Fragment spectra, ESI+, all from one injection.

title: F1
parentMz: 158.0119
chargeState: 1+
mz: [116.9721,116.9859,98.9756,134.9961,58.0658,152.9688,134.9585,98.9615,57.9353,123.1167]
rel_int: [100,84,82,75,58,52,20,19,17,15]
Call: Reads as inorganic or metal-containing ion. Eluted at 5.2 min.

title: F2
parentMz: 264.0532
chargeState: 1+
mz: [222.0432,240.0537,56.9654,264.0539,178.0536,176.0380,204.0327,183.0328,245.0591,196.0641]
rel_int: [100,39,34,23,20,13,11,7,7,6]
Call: Reads as calcium adduct ion (CaC11H14NO4+). Eluted at 5.3 min.

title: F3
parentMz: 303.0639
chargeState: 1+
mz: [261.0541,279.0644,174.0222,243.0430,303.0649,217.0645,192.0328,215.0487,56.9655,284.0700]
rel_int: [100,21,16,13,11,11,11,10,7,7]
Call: Reads as calcium adduct ion (CaC13H15N2O4+). Eluted at 5.3 min.

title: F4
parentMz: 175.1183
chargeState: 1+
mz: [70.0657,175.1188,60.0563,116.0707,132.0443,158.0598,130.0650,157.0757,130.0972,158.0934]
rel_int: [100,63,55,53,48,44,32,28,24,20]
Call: Likely Arginine, NC(N)=NCCCC(N)C(=O)O (C6H14N4O2, [M+H]+). Likely class: Carboxylic acids and derivatives. Eluted at 5.4 min.
Structure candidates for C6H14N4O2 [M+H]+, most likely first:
  Arginine, NC(N)=NCCCC(N)C(=O)O 0.86
  other 0.14
Annotated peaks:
  70.0657: C4H8N+ (C2H7N3O2 lost)
  116.0707: C5H10NO2+ from *CCCC(N)C(=O)O
  130.0972: C5H12N3O+ (CH3NO lost)
  158.0934: C6H12N3O2+ (NH3 lost)
  175.1188: C6H15N4O2+ (precursor)

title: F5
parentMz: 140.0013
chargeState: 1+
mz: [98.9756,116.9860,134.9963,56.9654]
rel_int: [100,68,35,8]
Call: Reads as inorganic or metal-containing ion. Eluted at 5.4 min.

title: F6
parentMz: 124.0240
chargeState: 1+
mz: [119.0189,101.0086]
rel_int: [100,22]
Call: Reads as magnesium adduct ion (MgC4H6NO2+). Eluted at 5.5 min.

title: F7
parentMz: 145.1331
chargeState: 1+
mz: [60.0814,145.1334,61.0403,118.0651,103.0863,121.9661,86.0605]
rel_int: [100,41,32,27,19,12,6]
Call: [M+H]+ of C7H16N2O; a weak lead is 1,3-Dipropan-2-ylurea, CC(C)NC(=O)NC(C)C or something close to it. Eluted at 5.5 min.
Structure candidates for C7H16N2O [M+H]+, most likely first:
  1,3-Dipropan-2-ylurea, CC(C)NC(=O)NC(C)C 0.40
  other 0.60
Annotated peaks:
  60.0814: C3H10N+ (C4H7NO lost)
  86.0605: C4H8NO+ (C3H9N lost)
  103.0863: C4H11N2O+ (C3H6 lost)
  145.1334: C7H17N2O+ (precursor)

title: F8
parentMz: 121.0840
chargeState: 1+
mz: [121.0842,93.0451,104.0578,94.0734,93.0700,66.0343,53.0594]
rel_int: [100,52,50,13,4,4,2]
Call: Best ion formula, uncertain: C8H10N+. What was isolated is the M+1 isotope of that ion. Eluted at 5.6 min.

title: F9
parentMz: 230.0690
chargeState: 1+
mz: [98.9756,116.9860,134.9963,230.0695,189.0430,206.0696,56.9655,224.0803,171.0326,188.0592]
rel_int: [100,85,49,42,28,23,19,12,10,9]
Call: Reads as calcium adduct ion (CaC8H16NO4+). Eluted at 5.6 min.

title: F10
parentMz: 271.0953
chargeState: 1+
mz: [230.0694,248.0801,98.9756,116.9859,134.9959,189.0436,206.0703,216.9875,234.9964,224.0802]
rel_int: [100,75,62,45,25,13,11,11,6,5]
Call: Reads as calcium adduct ion (CaC10H19N2O4+). Eluted at 5.6 min.

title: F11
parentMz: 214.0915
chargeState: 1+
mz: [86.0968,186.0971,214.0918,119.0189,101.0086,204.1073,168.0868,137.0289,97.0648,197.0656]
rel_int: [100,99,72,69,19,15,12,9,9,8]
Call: Precursor loses CO to 186.0971, CH2O2 to 168.0868. By mass alone: 97.0648 C6H9O+, 86.0968 C5H12N+. Commonly read as 86.0968 (leucine or isoleucine immonium), though other structures fit. No confident formula. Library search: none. Eluted at 5.6 min.

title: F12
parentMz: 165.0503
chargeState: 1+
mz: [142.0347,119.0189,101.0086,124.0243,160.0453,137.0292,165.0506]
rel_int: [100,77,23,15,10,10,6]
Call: Reads as magnesium adduct ion (MgC6H9N2O2+). Eluted at 5.7 min.

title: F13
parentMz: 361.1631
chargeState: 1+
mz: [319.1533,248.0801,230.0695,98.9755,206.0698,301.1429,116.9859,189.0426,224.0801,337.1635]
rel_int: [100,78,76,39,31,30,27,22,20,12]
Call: Reads as calcium adduct ion (CaC14H29N2O6+). Eluted at 5.7 min.

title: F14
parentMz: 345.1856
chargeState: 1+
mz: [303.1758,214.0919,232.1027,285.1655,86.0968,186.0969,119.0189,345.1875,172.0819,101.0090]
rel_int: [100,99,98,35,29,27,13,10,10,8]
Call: Precursor loses C2H2O to 303.1758, C2H4O2 to 285.1655. By mass alone: 86.0968 C5H12N+. Commonly read as 86.0968 (leucine or isoleucine immonium), though other structures fit. No confident formula. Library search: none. Eluted at 5.7 min.

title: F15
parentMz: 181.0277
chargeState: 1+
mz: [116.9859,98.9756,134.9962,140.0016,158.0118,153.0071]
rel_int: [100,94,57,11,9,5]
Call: Reads as inorganic or metal-containing ion. Eluted at 5.7 min.

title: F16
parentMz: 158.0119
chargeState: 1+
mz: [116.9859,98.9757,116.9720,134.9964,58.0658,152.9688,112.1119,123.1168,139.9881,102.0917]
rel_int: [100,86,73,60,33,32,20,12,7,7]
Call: Reads as inorganic or metal-containing ion. Eluted at 5.7 min.

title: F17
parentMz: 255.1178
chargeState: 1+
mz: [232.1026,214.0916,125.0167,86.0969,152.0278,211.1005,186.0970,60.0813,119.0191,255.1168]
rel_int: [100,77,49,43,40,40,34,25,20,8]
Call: By mass alone: 86.0969 C5H12N+, 60.0813 C3H10N+. Commonly read as 86.0969 (leucine or isoleucine immonium), though other structures fit. No confident formula. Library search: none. Eluted at 5.7 min.

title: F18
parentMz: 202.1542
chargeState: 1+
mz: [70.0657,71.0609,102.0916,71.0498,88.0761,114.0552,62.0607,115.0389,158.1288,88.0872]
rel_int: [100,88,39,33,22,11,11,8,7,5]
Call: C9H20N3O2+; most likely C9H19N3O2 as [M+H]+. No structure assigned. Eluted at 5.8 min.
Annotated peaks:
  62.0607: C2H8NO+ (C7H12N2O lost)
  70.0657: C4H8N+ (C5H12N2O2 lost)
  71.0498: C4H7O+ (C5H13N3O lost)
  71.0609: C3H7N2+ (C6H13NO2 lost)
  88.0761: C4H10NO+ (C5H10N2O lost)
  88.0872: C3H10N3+ (C6H10O2 lost)
  102.0916: C5H12NO+ (C4H8N2O lost)
  114.0552: C5H8NO2+ (C4H12N2 lost)
  158.1288: C7H16N3O+ (C2H4O lost)

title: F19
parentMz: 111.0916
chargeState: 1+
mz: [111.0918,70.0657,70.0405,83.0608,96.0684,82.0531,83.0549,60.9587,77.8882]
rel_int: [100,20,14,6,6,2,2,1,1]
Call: Best ion formula, uncertain: C6H11N2+. Eluted at 5.8 min.
Annotated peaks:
  70.0657: C4H8N+ (C2H3N lost)
  83.0608: C4H7N2+ (C2H4 lost)
  111.0918: C6H11N2+ (precursor)

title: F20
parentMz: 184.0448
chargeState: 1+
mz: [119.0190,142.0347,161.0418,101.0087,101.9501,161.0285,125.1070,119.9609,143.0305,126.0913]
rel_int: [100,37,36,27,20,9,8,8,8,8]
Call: Precursor loses C2H2O to 142.0347. No confident formula. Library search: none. Eluted at 5.8 min.

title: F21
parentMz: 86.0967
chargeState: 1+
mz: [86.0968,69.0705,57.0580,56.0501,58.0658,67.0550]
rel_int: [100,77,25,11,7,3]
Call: C5H12N+; most likely C5H11N as [M+H]+. No structure assigned. Eluted at 5.9 min.
Annotated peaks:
  56.0501: C3H6N+ (C2H6 lost)
  58.0658: C3H8N+ (C2H4 lost)
  69.0705: C5H9+ (NH3 lost)
  86.0968: C5H12N+ (precursor)

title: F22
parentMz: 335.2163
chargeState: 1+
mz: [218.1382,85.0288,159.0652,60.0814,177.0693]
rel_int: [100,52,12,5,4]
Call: Ranked ion formulas (unconfirmed): C15H31N2O6+, score 0.75. If right, neutral C15H30N2O6, [M+H]+. Under C15H31N2O6+: peaks explained: 218.1382 C10H20NO4+, 159.0652 C7H11O4+, 85.0288 C4H5O2+, 60.0814 C3H10N+. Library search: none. Eluted at 5.9 min.

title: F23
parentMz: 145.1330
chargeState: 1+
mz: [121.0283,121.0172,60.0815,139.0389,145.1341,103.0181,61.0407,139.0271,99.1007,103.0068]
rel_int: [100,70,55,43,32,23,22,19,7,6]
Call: Best ion formula, uncertain: C7H17N2O+. Some main peaks are unassigned, so the spectrum may be mixed. Eluted at 6.0 min.

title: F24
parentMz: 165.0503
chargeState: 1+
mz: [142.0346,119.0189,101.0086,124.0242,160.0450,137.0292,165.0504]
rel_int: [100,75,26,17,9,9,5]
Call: Reads as magnesium adduct ion (MgC6H9N2O2+). Eluted at 6.1 min.

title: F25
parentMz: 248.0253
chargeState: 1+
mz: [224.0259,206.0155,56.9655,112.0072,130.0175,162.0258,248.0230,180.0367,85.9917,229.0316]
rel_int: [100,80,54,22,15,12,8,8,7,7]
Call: Reads as calcium adduct ion (CaC7H14NO4S+). Eluted at 6.1 min.

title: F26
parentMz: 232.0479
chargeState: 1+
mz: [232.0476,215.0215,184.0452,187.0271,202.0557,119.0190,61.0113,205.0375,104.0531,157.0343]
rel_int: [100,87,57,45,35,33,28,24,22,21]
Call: Precursor loses NH3 to 215.0215, HCN to 205.0375, CH3NO to 187.0271, CH4S to 184.0452. Ranked ion formulas (unconfirmed): C5H14NO7S+, score 0.86. Under C5H14NO7S+: fragments: 215.0215 C5H11O7S+, 187.0271 C4H11O6S+, 184.0452 C4H10NO7+, 157.0343 C3H9O7+, 61.0113 C2H5S+. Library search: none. Eluted at 6.2 min.

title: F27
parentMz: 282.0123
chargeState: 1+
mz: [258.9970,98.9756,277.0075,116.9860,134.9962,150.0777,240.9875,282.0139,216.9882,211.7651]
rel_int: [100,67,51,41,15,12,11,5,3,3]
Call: Reads as calcium adduct ion (CaC6H12NO9+). Eluted at 6.2 min.

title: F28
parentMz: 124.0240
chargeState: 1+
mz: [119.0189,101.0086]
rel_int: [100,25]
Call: Reads as magnesium adduct ion (MgC4H6NO2+). A better scan would help confirm this. Eluted at 6.3 min.

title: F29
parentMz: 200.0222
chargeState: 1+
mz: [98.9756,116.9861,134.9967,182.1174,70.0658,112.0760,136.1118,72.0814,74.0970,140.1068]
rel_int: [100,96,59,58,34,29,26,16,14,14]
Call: No confident formula. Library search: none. Eluted at 6.3 min.

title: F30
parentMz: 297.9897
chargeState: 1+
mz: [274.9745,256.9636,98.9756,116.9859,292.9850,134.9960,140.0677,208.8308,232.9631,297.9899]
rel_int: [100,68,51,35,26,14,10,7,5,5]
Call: Reads as inorganic or metal-containing ion. Eluted at 6.3 min.

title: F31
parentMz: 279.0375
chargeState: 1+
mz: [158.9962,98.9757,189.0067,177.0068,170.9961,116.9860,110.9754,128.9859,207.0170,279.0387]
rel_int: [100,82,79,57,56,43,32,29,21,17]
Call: Reads as calcium adduct ion (CaC8H15O8+). Eluted at 6.3 min.

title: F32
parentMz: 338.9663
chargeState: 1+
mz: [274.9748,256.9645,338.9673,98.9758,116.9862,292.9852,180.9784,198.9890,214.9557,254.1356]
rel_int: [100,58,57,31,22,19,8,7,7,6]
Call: Reads as inorganic or metal-containing ion. Eluted at 6.3 min.

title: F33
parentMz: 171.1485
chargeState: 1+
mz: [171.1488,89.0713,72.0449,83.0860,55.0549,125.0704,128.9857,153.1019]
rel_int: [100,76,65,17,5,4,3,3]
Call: C9H19N2O+; most likely C9H18N2O as [M+H]+. No structure assigned. Eluted at 6.4 min.
Structure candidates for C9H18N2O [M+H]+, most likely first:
  3-Cyclohexyl-1,1-dimethylurea, CN(C)C(=O)NC1CCCCC1 0.28
  other 0.72
Annotated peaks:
  55.0549: C4H7+ (C5H12N2O lost)
  72.0449: C3H6NO+ (C6H13N lost)
  83.0860: C6H11+ (C3H8N2O lost)
  89.0713: C3H9N2O+ (C6H10 lost)
  171.1488: C9H19N2O+ (precursor)

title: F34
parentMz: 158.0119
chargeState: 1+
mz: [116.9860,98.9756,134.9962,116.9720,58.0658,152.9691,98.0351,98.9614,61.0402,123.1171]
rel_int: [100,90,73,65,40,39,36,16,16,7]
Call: Reads as inorganic or metal-containing ion. Eluted at 6.4 min.

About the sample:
Organism: Homo sapiens
Instrument: Q-Exactive HF
Time: after training
Treatment: after mindfulness training
Dataset: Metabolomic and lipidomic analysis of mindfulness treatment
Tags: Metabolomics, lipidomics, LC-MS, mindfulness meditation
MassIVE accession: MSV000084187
